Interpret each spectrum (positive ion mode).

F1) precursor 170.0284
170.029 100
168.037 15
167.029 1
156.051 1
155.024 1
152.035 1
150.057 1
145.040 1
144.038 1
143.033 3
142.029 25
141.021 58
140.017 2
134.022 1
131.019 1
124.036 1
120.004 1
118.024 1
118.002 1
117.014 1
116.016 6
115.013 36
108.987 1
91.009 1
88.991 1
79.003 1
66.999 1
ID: Reads as calcium adduct ion (CaC9H8N+). Estimated probability 0.57. Retention time: 2.7 min.

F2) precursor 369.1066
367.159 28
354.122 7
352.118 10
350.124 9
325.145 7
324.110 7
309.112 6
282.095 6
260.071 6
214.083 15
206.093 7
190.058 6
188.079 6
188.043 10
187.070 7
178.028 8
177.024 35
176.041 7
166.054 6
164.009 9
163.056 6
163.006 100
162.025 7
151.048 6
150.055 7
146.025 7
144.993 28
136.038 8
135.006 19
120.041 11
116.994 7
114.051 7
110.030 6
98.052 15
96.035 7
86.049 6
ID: Tentative formulas, best first: C17H16F3N2O4+ 0.11. Retention time: 2.7 min.

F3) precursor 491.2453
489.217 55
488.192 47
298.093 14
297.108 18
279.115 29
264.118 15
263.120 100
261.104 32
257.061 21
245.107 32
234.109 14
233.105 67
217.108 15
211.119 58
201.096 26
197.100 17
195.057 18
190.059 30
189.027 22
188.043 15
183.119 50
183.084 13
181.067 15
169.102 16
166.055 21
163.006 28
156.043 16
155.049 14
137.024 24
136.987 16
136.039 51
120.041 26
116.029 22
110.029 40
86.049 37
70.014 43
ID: Low-mass fragments fit 169.102 C13H13+. Retention time: 2.8 min.

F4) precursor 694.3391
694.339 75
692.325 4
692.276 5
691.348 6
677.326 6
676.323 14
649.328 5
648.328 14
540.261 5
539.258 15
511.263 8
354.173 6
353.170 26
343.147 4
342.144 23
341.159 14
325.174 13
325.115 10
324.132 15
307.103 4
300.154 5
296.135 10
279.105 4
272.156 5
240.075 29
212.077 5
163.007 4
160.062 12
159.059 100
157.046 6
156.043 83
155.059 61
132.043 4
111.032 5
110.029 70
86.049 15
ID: Precursor loses H2O to 676.323, CH2O2 to 648.328. Retention time: 2.9 min.

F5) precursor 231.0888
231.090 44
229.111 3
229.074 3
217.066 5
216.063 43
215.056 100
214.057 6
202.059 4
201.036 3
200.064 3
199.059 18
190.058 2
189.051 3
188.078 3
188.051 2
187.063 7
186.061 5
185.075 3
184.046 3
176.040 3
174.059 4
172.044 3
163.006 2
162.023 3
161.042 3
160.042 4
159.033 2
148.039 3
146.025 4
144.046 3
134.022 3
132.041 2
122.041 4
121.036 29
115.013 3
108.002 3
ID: Tentative formulas, best first: C11H11N4O2+ 0.21. Retention time: 3.1 min.

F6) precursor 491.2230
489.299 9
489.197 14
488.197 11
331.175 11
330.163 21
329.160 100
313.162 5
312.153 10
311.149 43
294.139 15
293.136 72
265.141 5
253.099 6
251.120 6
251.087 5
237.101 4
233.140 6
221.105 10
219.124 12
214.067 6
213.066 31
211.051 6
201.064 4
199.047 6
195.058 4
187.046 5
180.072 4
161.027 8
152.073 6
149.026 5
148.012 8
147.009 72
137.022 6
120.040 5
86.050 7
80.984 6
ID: Tentative formulas, best first: C25H35N2O6S+ 0.11. Retention time: 3.3 min.

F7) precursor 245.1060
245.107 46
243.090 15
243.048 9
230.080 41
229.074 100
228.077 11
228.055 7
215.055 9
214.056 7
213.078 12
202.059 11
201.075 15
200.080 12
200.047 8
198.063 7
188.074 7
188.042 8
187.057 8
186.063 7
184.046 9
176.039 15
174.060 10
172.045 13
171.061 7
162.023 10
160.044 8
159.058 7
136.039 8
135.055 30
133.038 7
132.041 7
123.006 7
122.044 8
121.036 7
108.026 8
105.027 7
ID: Tentative formulas, best first: C11H18ClN2O2+ 0.35. Retention time: 3.4 min.

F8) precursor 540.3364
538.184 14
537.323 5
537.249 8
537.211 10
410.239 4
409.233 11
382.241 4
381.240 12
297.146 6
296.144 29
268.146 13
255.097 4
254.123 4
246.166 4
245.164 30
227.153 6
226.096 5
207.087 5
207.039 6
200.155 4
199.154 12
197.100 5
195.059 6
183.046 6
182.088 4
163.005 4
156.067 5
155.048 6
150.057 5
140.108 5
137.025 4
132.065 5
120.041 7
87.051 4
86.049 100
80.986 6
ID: Low-mass fragments fit 140.108 C8H14NO+, 132.065 C5H10NO3+. Retention time: 3.5 min.

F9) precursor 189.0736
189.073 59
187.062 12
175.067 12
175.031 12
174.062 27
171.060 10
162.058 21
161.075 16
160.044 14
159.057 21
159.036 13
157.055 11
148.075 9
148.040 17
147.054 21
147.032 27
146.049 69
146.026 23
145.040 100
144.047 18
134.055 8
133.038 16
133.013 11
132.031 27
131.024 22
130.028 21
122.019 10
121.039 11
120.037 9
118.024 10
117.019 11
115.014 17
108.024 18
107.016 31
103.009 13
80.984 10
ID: Low-mass fragments fit 117.019 C4H5O4+. Retention time: 3.6 min.

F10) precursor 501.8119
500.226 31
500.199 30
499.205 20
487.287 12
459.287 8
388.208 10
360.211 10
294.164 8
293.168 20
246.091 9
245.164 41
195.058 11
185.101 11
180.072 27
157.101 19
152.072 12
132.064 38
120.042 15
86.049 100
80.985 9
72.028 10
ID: Low-mass fragments fit 157.101 C12H13+, 152.072 C8H10NO2+. Retention time: 3.8 min.

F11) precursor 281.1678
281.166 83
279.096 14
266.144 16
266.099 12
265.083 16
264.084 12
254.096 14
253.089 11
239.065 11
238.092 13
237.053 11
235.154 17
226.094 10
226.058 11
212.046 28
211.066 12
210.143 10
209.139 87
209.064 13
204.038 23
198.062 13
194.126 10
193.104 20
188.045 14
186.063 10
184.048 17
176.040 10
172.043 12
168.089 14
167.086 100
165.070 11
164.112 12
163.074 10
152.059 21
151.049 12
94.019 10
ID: Tentative composition C18H21N2O+. A better scan would help confirm this. Some main peaks are unassigned, so the spectrum may be mixed. Retention time: 4.2 min.

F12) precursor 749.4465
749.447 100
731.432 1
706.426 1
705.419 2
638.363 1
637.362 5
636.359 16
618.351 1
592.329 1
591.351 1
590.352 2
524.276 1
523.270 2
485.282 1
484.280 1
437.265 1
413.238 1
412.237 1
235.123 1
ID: Unknown. Retention time: 4.4 min.

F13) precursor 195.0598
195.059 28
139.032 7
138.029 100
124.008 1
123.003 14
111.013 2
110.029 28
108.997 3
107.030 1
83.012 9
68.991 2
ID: Low-mass fragments fit 138.029 C5H4N3O2+. Retention time: 7.2 min.

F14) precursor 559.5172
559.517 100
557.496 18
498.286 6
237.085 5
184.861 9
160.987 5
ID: Likely inorganic or metal-containing ion. A better scan would help confirm this. Estimated probability 0.57. Retention time: 7.5 min.

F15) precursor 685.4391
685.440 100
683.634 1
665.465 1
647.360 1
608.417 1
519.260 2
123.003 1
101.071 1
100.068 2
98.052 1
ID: Tentative composition C42H63NaO4P+. Another ion of the same compound would help confirm this. Retention time: 7.9 min.

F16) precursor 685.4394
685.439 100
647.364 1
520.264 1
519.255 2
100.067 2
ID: Tentative composition C42H63NaO4P+. Another ion of the same compound would help confirm this. Retention time: 7.9 min.

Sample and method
Sample origin: Paenibacillus peoriae
Acquired on: impact HD
Material: ground coffee culture extract
Extract: 50% methanol in water
Time: day 0
Study: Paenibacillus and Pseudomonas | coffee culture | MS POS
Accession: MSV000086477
